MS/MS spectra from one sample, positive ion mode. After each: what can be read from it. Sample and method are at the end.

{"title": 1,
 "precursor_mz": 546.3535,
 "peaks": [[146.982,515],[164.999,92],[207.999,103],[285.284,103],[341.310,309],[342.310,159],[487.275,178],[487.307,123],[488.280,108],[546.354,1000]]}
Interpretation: A weak lead: LPC 18:0 or its isomer PC O-18:0, C26H54NO7P, [M+Na]+. RT = 5.2 min

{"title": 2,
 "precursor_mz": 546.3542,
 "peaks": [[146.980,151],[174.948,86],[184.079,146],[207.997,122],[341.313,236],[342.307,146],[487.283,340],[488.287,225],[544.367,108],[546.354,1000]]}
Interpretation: Tentative composition C26H54NNaO7P+. A better scan would help confirm this. RT = 5.2 min

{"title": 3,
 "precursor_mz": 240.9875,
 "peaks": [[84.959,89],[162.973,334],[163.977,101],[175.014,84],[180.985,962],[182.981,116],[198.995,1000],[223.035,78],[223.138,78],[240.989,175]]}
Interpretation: Reads as inorganic or metal-containing ion. Confidence 0.80. RT = 5.3 min

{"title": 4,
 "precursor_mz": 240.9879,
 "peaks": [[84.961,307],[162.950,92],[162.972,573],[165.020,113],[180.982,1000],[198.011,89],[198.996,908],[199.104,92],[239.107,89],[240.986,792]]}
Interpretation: Reads as inorganic or metal-containing ion. Confidence 0.80. RT = 5.3 min

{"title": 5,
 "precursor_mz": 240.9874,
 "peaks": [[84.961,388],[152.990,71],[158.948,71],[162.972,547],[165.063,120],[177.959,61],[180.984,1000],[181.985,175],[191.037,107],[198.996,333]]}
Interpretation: Reads as inorganic or metal-containing ion. Confidence 0.80. RT = 5.3 min

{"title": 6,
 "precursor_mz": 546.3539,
 "peaks": [[86.095,35,"C5H12N+"],[104.107,176,"C5H14NO+"],[146.983,77,"C4H4O4P+"],[403.231,40],[487.276,272,"C23H45NaO7P+ loss of C3H9N"],[488.284,123],[529.379,156],[530.377,41],[543.340,95],[546.353,1000,"C26H54NNaO7P+ precursor"]]}
Interpretation: A weak lead: LPC 18:0, C26H54NO7P, [M+Na]+. Confidence 0.56. RT = 5.4 min

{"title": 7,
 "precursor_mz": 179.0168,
 "peaks": [[79.017,48],[88.912,46],[91.051,117],[101.003,1000,"C2H6NaOS+ loss of C2H6OS"],[119.050,250],[133.960,67],[135.079,67],[160.923,48],[161.094,48],[179.013,57]]}
Interpretation: Tentative composition C4H12NaO2S2+. This spectrum alone may not be enough to confirm it. Confidence 0.74. RT = 5.4 min

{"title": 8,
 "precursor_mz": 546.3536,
 "peaks": [[86.097,57,"C5H12N+"],[104.108,318,"C5H14NO+"],[146.981,75,"C2H5NaO4P+"],[341.303,108,"C21H41O3+"],[487.279,535,"C23H45NaO7P+ loss of C3H9N"],[488.283,161],[543.344,292],[543.847,214],[544.350,76],[546.352,1000,"C26H54NNaO7P+ precursor"]]}
Interpretation: Likely the lipid LPC 18:0 (C26H54NO7P, [M+Na]+). Confidence 0.85. RT = 5.4 min

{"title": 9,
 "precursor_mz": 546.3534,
 "peaks": [[104.107,343,"C5H14NO+"],[146.981,47,"C2H5NaO4P+"],[341.306,110,"C24H39N+•"],[487.279,651,"C23H45NaO7P+ loss of C3H9N"],[488.285,117],[506.365,61],[543.344,323],[543.849,334],[544.348,86],[546.354,1000]]}
Interpretation: Likely the lipid LPC 18:0 (C26H54NO7P, [M+Na]+). Confidence 0.85. RT = 5.4 min

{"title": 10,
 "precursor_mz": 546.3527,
 "peaks": [[104.107,288,"C5H14NO+"],[146.982,50],[184.074,50,"C12H10NO+"],[341.304,58,"C21H41O3+"],[487.279,337,"C23H45NaO7P+ loss of C3H9N"],[488.281,117],[543.347,296],[543.850,227],[544.338,68],[546.354,1000,"C26H54NNaO7P+ precursor"]]}
Interpretation: Likely the lipid LPC 18:0 (C26H54NO7P, [M+Na]+). Confidence 0.85. RT = 5.4 min

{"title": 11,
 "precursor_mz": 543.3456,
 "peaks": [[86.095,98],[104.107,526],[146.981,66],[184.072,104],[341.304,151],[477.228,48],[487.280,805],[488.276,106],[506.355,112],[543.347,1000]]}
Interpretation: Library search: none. No confident formula. Neutral losses: C4H8 to 487.280. Fragments with one fitting formula: 104.107 C5H14NO+, 86.095 C5H12N+. Commonly read as 104.107 (choline), though other structures fit. RT = 5.4 min

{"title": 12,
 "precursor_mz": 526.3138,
 "peaks": [[88.039,67,"C3H6NO2+"],[104.107,137,"C5H14NO+"],[106.050,154,"C3H8NO3+"],[184.073,480,"C5H15NO4P+"],[341.305,615,"C21H41O3+"],[342.309,135],[421.271,141,"C21H42O6P+"],[508.303,149,"C24H47NO8P+ loss of H2O"],[524.371,1000],[526.315,331,"C24H49NO9P+ precursor"]]}
Interpretation: Composition C24H49NO9P+; not identified further. Class: Glycerophospholipids. Confidence 1.00. RT = 5.5 min

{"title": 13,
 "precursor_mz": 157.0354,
 "peaks": [[79.022,1000,"C2H7OS+ loss of C2H6OS"],[97.994,22],[113.962,21],[116.006,105],[133.969,20],[134.029,24],[137.019,25],[146.007,258],[147.009,53],[155.010,37]]}
Interpretation: Tentative composition C4H13O2S2+. Confidence 0.89. RT = 5.5 min

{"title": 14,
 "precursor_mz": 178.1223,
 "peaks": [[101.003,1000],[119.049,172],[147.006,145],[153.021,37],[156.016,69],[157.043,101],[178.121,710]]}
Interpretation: Composition C11H16NO+; not identified further. A better scan would help confirm this. Some main peaks are unassigned, so the spectrum may be mixed. RT = 5.5 min

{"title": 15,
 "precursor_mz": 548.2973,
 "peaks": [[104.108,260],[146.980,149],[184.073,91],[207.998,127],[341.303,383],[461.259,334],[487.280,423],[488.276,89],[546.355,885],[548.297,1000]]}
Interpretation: Composition C24H48NNaO9P+; not identified further. RT = 5.5 min

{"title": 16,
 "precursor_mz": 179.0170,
 "peaks": [[91.054,83],[100.932,53],[101.003,1000,"C2H6NaOS+ loss of C2H6OS"],[102.002,58],[102.999,55],[120.049,43],[134.957,35],[162.971,50]]}
Interpretation: Tentative composition C4H12NaO2S2+. This ion alone may not settle the call. Confidence 0.87. RT = 5.5 min

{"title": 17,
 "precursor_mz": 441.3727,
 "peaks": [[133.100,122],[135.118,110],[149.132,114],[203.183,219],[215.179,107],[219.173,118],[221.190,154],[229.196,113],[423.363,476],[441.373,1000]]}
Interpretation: Composition C30H49O2+; not identified further. RT = 5.5 min

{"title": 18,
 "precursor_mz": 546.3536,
 "peaks": [[104.107,241,"C5H14NO+"],[207.997,132,"C3H8NNaO6P+"],[341.304,226,"C21H41O3+"],[461.264,180,"C21H43NaO7P+ loss of C5H11N"],[487.280,565,"C23H45NaO7P+ loss of C3H9N"],[488.292,132],[524.391,116],[543.841,104],[544.314,113],[546.351,1000,"C26H54NNaO7P+ precursor"]]}
Interpretation: A weak lead: LPC 18:0, C26H54NO7P, [M+Na]+. Confidence 0.56. RT = 5.5 min

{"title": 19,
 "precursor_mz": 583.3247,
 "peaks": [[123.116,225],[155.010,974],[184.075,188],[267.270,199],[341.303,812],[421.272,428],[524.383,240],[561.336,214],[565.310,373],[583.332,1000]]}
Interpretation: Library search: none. No confident formula. Neutral losses: H2O to 565.310, C6H10O5 to 421.272. Fragments with one fitting formula: 123.116 C9H15+. RT = 5.6 min

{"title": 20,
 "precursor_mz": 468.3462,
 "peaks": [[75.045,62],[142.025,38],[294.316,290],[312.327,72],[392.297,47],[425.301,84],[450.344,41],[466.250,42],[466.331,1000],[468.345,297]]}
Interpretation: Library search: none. Ranked ion formulas (unconfirmed): C30H46NO3+ 0.60. Top candidate: [M+H]+ of C30H45NO3. If C30H46NO3+: assigned ions: 425.301 C28H41O3+, 294.316 C20H40N+. RT = 5.6 min

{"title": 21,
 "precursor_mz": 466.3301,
 "peaks": [[155.013,38],[294.314,428,"C20H40N+"],[295.319,79],[312.325,86,"C20H42NO+"],[392.292,36,"C20H43NO4P+ loss of C3H6O2"],[423.293,40],[450.338,35],[463.306,86],[464.300,53],[466.330,1000,"C23H49NO6P+ precursor"]]}
Interpretation: Likely the lipid LPE O-18:1 (C23H48NO6P, [M+H]+). Confidence 0.85. RT = 5.6 min

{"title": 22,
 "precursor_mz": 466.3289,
 "peaks": [[142.026,22,"C2H9NO4P+"],[155.009,20,"C3H8O5P+"],[294.316,237,"C20H40N+"],[295.319,47],[312.326,60,"C20H42NO+"],[392.294,23],[448.322,42],[463.307,19],[464.308,29],[466.329,1000,"C23H49NO6P+ precursor"]]}
Interpretation: Likely the lipid LPE O-18:1 (C23H48NO6P, [M+H]+). A better scan would help confirm this. Confidence 0.76. RT = 5.6 min

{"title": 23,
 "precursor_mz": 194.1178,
 "peaks": [[135.044,97,"C8H7O2+ loss of C3H9N"],[136.038,131,"C7H6NO2+ loss of C4H10"],[149.014,79],[159.081,79,"C11H11O+ loss of H2O + NH3"],[171.968,41],[188.961,60],[194.118,1000,"C11H16NO2+ precursor"]]}
Interpretation: Likely formula C11H15NO2 ([M+H]+, ion C11H16NO2+). Confidence 0.87. RT = 5.7 min.
Candidates for C11H15NO2 [M+H]+, with the chance of each: 1,3-Benzodioxolylbutanamine, CCC(N)Cc1ccc2c(c1)OCO2, p=0.12 | CC(N)CCc1ccc2cc1OCO2, p=0.03 | not listed, p=0.85

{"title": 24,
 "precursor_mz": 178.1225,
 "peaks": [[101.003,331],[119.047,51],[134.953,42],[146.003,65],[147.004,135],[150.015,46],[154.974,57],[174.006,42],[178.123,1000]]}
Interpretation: Tentative composition C11H16NO+. A better scan would help confirm this. RT = 5.7 min

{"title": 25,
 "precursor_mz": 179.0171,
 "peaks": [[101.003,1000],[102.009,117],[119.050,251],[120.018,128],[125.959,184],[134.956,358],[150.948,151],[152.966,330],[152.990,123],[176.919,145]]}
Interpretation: Tentative composition C4H12NaO2S2+. This spectrum alone may not be enough to confirm it. RT = 5.8 min

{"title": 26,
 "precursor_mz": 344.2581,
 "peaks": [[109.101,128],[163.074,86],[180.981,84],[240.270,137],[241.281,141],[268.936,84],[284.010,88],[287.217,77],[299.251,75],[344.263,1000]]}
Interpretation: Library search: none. No confident formula. Fragments with one fitting formula: 109.101 C8H13+. RT = 5.8 min

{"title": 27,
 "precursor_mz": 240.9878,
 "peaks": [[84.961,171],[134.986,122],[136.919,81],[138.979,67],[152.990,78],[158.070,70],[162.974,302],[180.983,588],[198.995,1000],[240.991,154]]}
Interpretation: Reads as inorganic or metal-containing ion. Confidence 0.80. RT = 5.8 min

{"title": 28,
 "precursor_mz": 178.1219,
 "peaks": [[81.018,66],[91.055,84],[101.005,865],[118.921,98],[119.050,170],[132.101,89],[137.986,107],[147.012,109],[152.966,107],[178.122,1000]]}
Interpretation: Tentative composition C11H16NO+. A better scan would help confirm this. Some main peaks are unassigned, so the spectrum may be mixed. RT = 5.8 min

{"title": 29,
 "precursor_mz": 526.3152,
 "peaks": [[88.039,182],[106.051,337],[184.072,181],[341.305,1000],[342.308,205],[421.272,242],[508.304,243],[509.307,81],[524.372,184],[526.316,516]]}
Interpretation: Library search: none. No confident formula. Neutral losses: H2O to 508.304. Fragments with one fitting formula: 88.039 C3H6NO2+. RT = 5.9 min

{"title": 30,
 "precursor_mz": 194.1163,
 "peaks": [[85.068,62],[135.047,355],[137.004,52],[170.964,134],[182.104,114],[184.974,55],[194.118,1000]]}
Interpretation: Tentative composition C11H16NO2+. A better scan would help confirm this. RT = 5.9 min

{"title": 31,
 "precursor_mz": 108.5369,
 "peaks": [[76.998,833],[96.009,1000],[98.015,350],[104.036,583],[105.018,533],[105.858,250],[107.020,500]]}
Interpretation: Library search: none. No confident formula. RT = 6.0 min

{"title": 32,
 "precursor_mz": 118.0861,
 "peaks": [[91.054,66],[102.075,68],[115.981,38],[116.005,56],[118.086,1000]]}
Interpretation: Composition C5H12NO2+; not identified further. RT = 6.0 min

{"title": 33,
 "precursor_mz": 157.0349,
 "peaks": [[79.021,1000,"C2H7OS+ loss of C2H6OS"],[80.028,44],[97.997,87],[116.004,89],[117.010,65],[125.009,158,"C3H9OS2+ loss of CH4O"],[146.010,133],[155.012,38],[157.036,36]]}
Interpretation: Tentative composition C4H13O2S2+. Confidence 0.89. RT = 6.0 min

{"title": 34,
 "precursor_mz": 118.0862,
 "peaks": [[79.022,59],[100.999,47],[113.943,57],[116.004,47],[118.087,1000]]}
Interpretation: Composition C5H12NO2+; not identified further. RT = 6.0 min

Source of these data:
Organism: Mus musculus
MS platform: Bruker impact HD (Q-TOF)
Study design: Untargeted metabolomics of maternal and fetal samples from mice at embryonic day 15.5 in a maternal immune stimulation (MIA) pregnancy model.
Time: embryonic day 15.5
Study: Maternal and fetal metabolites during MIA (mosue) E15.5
Tags: pregnancy, microbiome, fetomaternal, E15.5
